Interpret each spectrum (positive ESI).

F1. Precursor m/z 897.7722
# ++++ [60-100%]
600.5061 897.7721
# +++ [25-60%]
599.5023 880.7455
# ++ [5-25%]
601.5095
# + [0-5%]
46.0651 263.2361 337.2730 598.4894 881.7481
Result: The ion is C57H102NO6+. The selected precursor is its M+1 isotope peak. Eluted at 93.2 min.

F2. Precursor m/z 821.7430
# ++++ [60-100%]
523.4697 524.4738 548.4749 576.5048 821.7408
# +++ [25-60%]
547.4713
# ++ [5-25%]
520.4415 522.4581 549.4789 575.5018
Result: The ion is C51H98NO6+. The selected precursor is its M+1 isotope peak. Eluted at 92.8 min.

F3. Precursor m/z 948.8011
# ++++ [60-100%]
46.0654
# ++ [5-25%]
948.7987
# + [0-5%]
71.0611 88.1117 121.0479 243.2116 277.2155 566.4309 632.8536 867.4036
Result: Tentative composition C61H106NO6+. Confidence 0.72. Eluted at 92.9 min.

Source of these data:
Species: Homo sapiens
Instrument: 6545 Q-TOF LC/MS
Study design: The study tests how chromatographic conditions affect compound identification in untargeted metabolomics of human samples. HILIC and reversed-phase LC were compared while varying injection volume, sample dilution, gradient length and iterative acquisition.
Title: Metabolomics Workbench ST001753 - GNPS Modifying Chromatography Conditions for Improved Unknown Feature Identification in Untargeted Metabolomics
